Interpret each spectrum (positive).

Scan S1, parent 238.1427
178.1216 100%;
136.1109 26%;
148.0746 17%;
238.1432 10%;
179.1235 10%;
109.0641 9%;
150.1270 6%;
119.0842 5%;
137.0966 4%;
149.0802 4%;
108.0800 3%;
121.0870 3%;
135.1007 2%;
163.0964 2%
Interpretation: C13H20NO3+; most likely C13H19NO3 as [M+H]+. No structure assigned. tR 4.9 min.
Peak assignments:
- 238.1432 C13H20NO3+ (precursor)
- 178.1216 C11H16NO+ (loss of C2H4O2)
- 150.1270 C10H16N+ (loss of C3H4O3)
- 148.0746 C9H10NO+ (loss of C4H10O2)
- 137.0966 C9H13O+
- 136.1109 C9H14N+
- 119.0842 C9H11+
- 109.0641 C7H9O+

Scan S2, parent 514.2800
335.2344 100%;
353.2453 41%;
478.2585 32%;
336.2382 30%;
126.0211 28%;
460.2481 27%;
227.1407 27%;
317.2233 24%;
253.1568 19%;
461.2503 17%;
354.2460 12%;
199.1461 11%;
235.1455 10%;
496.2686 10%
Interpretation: Likely 7-oxo-taurodeoxycholate, CC(CCC(=O)NCCS(=O)(=O)O)C1CCC2C3C(=O)CC4CC(O)CCC4(C)C3CC(O)C12C (C26H43NO7S, [M+H]+). Class: Steroids and steroid derivatives. tR 4.1 min.
Peak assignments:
- 496.2686 C26H42NO6S+ (loss of H2O)
- 478.2585 C26H40NO5S+ (loss of 2 H2O)
- 461.2503 C23H41O7S+ (loss of C3H3N)
- 460.2481 C26H38NO4S+ (loss of 3 H2O)
- 353.2453 C24H33O2+
- 335.2344 C24H31O+
- 317.2233 C24H29+
- 253.1568 C18H21O+
- 235.1455 C18H19+
- 227.1407 C16H19O+
- 199.1461 C15H19+
- 126.0211 C2H8NO3S+
Possible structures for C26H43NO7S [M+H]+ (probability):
- 7-oxo-taurodeoxycholate, CC(CCC(=O)NCCS(=O)(=O)O)C1CCC2C3C(=O)CC4CC(O)CCC4(C)C3CC(O)C12C 0.70
- other 0.30

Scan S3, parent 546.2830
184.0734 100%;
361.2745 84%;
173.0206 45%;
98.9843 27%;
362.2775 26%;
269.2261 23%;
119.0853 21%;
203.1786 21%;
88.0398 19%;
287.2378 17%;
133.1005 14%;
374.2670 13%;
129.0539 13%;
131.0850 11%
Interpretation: Tentatively the lipid LPS 20:4 (C26H44NO9P, [M+H]+). tR 6.2 min.
Peak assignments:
- 374.2670 C23H36NO3+
- 361.2745 C23H37O3+
- 287.2378 C20H31O+
- 269.2261 C20H29+
- 203.1786 C15H23+
- 173.0206 C3H10O6P+
- 133.1005 C10H13+
- 131.0850 C10H11+
- 129.0539 C6H9O3+
- 119.0853 C9H11+
- 98.9843 H4O4P+
- 88.0398 C3H6NO2+

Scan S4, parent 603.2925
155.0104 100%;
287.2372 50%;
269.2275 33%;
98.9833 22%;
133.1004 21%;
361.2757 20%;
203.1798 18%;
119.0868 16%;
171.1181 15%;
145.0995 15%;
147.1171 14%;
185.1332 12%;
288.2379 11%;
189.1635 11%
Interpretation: Tentative composition C29H48O11P+. tR 6.1 min.
Peak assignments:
- 361.2757 C23H37O3+
- 287.2372 C20H31O+
- 269.2275 C20H29+
- 203.1798 C15H23+
- 189.1635 C14H21+
- 185.1332 C14H17+
- 171.1181 C13H15+
- 155.0104 C3H8O5P+
- 147.1171 C11H15+
- 145.0995 C11H13+
- 133.1004 C10H13+
- 119.0868 C9H11+
- 98.9833 H4O4P+

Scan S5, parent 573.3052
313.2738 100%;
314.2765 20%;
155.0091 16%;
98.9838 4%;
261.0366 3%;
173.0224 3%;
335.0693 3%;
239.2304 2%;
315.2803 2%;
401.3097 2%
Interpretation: Probably LPI 16:0, C25H49O12P, as [M+H]+. tR 6.3 min.
Peak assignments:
- 313.2738 C19H37O3+
- 155.0091 C3H8O5P+

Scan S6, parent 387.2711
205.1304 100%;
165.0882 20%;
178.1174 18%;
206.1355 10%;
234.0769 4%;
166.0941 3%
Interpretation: Tentative composition C20H36N4NaO2+. This scan alone may not settle the call. tR 3.7 min.
Peak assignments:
- 205.1304 C10H18N2NaO+
- 165.0882 C8H14NaO2+

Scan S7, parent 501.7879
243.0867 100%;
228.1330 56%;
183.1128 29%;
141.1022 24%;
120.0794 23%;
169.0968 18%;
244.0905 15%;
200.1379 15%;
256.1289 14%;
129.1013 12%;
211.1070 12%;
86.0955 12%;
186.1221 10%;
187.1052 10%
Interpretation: By mass alone: 86.0955 C5H12N+. No formula scored well. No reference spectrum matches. tR 3.5 min.

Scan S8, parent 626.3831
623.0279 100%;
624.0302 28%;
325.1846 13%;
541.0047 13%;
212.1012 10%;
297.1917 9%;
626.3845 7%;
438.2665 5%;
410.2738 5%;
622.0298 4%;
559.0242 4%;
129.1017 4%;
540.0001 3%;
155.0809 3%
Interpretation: Tentative composition C29H52N7O8+. Much of the strong signal is not assigned to this ion. tR 3.6 min.

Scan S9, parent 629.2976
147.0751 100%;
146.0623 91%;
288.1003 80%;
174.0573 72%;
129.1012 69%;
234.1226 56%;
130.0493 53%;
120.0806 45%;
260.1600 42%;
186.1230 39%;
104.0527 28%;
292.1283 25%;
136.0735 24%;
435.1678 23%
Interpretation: No formula scored well. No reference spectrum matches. tR 3.6 min.

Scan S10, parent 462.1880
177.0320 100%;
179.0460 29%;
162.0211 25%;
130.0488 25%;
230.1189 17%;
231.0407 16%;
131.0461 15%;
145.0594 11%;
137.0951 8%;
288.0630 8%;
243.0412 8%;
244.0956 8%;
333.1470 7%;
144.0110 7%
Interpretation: C19H32N3O8S+; most likely C19H31N3O8S as [M+H]+. No structure assigned. Class: Carboxylic acids and derivatives. tR 3.7 min.
Peak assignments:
- 333.1470 C14H25N2O5S+
- 288.0630 C10H14N3O5S+
- 162.0211 C5H8NO3S+
- 145.0594 C5H9N2O3+
- 144.0110 C5H6NO2S+
- 137.0951 C9H13O+
- 131.0461 C4H7N2O3+
- 130.0488 C5H8NO3+

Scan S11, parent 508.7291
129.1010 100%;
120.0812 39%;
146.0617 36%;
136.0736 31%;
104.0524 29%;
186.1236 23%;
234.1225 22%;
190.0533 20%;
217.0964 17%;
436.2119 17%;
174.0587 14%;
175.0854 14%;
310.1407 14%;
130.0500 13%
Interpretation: No formula scored well. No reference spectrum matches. tR 3.3 min.

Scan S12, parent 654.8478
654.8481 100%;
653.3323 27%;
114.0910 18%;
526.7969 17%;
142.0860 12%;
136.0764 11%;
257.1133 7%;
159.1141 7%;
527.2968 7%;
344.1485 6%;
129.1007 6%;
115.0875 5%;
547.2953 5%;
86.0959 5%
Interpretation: By mass alone: 115.0875 C5H11N2O+, 86.0959 C5H12N+. Possible markers: 86.0959 (leucine or isoleucine immonium). No formula scored well. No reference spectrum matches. tR 3.4 min.

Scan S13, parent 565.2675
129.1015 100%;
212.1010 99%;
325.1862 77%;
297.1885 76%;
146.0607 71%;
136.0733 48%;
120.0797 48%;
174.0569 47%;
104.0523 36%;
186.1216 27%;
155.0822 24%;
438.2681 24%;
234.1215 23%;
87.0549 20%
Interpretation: By mass alone: 87.0549 C3H7N2O+. No formula scored well. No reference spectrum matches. tR 3.8 min.

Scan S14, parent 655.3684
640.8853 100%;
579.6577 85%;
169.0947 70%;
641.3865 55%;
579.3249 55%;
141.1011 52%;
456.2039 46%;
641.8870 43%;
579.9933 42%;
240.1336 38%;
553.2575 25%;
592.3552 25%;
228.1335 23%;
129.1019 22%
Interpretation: No formula scored well. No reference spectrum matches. tR 3.8 min.

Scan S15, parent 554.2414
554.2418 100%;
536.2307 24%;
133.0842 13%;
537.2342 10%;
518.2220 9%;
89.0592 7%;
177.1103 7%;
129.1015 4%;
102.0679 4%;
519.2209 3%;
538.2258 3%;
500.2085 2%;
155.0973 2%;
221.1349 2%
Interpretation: Losses from the precursor: H2O to 536.2307, 2 H2O to 518.2220. By mass alone: 89.0592 C4H9O2+. Possible markers: 89.0592 (polyethylene glycol unit). No formula scored well. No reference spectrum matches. tR 4.0 min.

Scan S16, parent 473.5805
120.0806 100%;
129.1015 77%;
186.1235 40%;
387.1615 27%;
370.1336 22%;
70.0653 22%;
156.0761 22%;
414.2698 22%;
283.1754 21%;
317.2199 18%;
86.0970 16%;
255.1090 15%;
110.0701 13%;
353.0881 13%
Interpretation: By mass alone: 86.0970 C5H12N+, 70.0653 C4H8N+. Possible markers: 86.0970 (leucine or isoleucine immonium), 70.0653 (proline immonium). No formula scored well. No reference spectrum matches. tR 3.3 min.

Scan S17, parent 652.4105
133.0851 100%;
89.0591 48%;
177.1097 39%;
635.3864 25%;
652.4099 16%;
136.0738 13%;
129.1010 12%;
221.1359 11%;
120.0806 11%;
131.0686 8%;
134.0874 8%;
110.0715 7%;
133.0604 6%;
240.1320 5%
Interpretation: Likely HO-PEG14-OH, OCCOCCOCCOCCOCCOCCOCCOCCOCCOCCOCCOCCOCCOCCO (C28H58O15, [M+NH4]+). tR 3.5 min.
Peak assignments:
- 652.4099 C28H62NO15+ (precursor)
- 635.3864 C28H59O15+ (loss of NH3)
- 221.1359 C10H21O5+ (piece *CCOCCOCCOCCOCCO)
- 177.1097 C8H17O4+ (piece *CCOCCOCCOCCO)
- 133.0851 C6H13O3+ (piece *CCOCCOCCO)
- 131.0686 C6H11O3+
- 89.0591 C4H9O2+ (piece *CCOCCO)
Possible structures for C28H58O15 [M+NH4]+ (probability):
- HO-PEG14-OH, OCCOCCOCCOCCOCCOCCOCCOCCOCCOCCOCCOCCOCCOCCO 0.82
- other 0.18

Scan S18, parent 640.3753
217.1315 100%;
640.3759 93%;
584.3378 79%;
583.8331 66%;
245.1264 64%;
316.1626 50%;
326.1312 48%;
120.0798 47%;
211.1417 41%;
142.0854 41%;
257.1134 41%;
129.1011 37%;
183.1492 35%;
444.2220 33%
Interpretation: No formula scored well. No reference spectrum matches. tR 3.7 min.

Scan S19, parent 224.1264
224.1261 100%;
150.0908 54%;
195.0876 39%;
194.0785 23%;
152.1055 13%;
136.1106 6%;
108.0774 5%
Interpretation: Tentative composition C12H18NO3+. tR 3.9 min.
Peak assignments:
- 224.1261 C12H18NO3+ (precursor)
- 194.0785 C10H12NO3+ (loss of C2H6)
- 152.1055 C9H14NO+ (loss of C3H4O2)
- 150.0908 C9H12NO+ (loss of C3H6O2)
- 136.1106 C9H14N+ (loss of C3H4O3)

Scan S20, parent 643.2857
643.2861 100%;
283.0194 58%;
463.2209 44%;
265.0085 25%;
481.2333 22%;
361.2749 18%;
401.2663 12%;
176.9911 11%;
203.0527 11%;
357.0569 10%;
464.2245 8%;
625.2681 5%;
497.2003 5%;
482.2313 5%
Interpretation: Tentatively the lipid LPI 20:4 (C29H49O12P, [M+Na]+). tR 6.2 min.
Peak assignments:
- 643.2861 C29H49NaO12P+ (precursor)
- 625.2681 C29H47NaO11P+ (loss of H2O)
- 463.2209 C23H37NaO6P+
- 361.2749 C23H37O3+
- 176.9911 C3H7NaO5P+

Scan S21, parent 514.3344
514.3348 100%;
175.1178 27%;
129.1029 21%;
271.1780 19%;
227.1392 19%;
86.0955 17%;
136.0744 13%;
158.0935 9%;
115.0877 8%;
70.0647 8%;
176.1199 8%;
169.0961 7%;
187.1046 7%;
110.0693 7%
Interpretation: C23H44N7O6+; most likely C23H43N7O6 as [M+H]+. No structure assigned. This scan alone may not settle the call. tR 3.3 min.
Peak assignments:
- 514.3348 C23H44N7O6+ (precursor)
- 227.1392 C11H19N2O3+
- 175.1178 C6H15N4O2+
- 169.0961 C8H13N2O2+
- 136.0744 C8H10NO+
- 129.1029 C6H13N2O+
- 115.0877 C5H11N2O+
- 110.0693 C5H8N3+
- 86.0955 C5H12N+
- 70.0647 C4H8N+

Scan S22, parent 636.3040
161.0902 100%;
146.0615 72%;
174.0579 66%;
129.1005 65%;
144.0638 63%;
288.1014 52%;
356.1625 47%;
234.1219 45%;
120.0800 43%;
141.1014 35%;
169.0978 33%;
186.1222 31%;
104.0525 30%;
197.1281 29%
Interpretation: By mass alone: 161.0902 C6H13N2O3+. No formula scored well. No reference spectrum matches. tR 3.8 min.

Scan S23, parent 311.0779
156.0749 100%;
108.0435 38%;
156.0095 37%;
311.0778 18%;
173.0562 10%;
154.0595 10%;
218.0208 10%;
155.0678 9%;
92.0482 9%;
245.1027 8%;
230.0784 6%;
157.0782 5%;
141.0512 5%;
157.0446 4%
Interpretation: Likely Sulfadimethoxine, COc1cc(NS(=O)(=O)c2ccc(N)cc2)nc(OC)n1 (C12H14N4O4S, [M+H]+). Class: Benzene and substituted derivatives. This scan alone may not settle the call. tR 3.9 min.
Peak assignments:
- 311.0778 C12H15N4O4S+ (precursor)
- 245.1027 C12H13N4O2+ (loss of H2O2S)
- 173.0562 C6H9N2O4+
- 156.0749 C6H10N3O2+ (piece *Nc1cc(OC)nc(OC)n1)
- 154.0595 C6H8N3O2+ (piece *Nc1cc(OC)nc(OC)n1)
- 108.0435 C6H6NO+
- 92.0482 C6H6N+ (piece *c1ccc(N)cc1)
Possible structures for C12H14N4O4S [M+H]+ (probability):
- Sulfadimethoxine, COc1cc(NS(=O)(=O)c2ccc(N)cc2)nc(OC)n1 0.73
- Sulfadoxine, COc1ncnc(NS(=O)(=O)c2ccc(N)cc2)c1OC 0.07
- sulphamoprine, COc1cc(OC)nc(NS(=O)(=O)c2ccc(N)cc2)n1 0.06
- other 0.14

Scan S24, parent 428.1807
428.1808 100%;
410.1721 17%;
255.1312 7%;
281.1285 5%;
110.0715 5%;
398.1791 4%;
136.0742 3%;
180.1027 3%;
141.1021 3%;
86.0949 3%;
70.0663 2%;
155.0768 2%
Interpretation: Losses from the precursor: H2O to 410.1721. Formula candidates: C22H26N3O6+ 0.80. If right, neutral C22H25N3O6, [M+H]+. If C22H26N3O6+: peaks explained: 410.1721 C22H24N3O5+, 281.1285 C17H17N2O2+, 255.1312 C12H19N2O4+, 180.1027 C10H14NO2+, 141.1021 C7H13N2O+, 136.0742 C8H10NO+, 110.0715 C5H8N3+, 86.0949 C5H12N+, 70.0663 C4H8N+. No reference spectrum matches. tR 3.5 min.

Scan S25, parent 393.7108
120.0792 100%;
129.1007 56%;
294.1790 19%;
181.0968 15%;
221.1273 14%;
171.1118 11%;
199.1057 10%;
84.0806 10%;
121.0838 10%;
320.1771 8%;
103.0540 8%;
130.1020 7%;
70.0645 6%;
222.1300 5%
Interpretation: By mass alone: 84.0806 C5H10N+, 70.0645 C4H8N+. No formula scored well. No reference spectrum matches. tR 3.8 min.

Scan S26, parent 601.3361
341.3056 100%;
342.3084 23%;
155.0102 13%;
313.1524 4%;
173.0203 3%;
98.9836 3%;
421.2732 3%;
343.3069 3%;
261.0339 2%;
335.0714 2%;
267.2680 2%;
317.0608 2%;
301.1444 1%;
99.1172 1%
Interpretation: Probably LPI 18:0, C27H53O12P, as [M+H]+. tR 7.0 min.
Peak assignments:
- 341.3056 C21H41O3+
- 155.0102 C3H8O5P+

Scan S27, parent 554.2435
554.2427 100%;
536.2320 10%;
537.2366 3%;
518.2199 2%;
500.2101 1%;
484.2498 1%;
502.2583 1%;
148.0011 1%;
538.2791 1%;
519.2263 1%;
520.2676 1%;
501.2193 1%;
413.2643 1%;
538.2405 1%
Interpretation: Losses from the precursor: H2O to 536.2320, 2 H2O to 518.2199, 3 H2O to 500.2101. Formula candidates: C23H40NO14+ 0.79. If right, neutral C23H39NO14, [M+H]+. If C23H40NO14+: main product ions: 536.2320 C23H38NO13+, 518.2199 C23H36NO12+, 501.2193 C20H37O14+, 500.2101 C23H34NO11+. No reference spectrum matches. tR 4.4 min.

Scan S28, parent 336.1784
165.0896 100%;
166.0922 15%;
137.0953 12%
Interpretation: Tentative composition C18H26NO5+. This scan alone may not settle the call. tR 4.2 min.
Peak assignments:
- 165.0896 C10H13O2+
- 137.0953 C9H13O+

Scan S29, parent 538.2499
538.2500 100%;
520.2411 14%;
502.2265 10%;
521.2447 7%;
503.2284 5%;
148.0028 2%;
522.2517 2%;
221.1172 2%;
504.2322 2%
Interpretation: Losses from the precursor: H2O to 520.2411, 2 H2O to 502.2265. No formula scored well. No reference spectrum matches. tR 4.9 min.

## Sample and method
Species: Mus musculus
Acquired on: impact
Preparation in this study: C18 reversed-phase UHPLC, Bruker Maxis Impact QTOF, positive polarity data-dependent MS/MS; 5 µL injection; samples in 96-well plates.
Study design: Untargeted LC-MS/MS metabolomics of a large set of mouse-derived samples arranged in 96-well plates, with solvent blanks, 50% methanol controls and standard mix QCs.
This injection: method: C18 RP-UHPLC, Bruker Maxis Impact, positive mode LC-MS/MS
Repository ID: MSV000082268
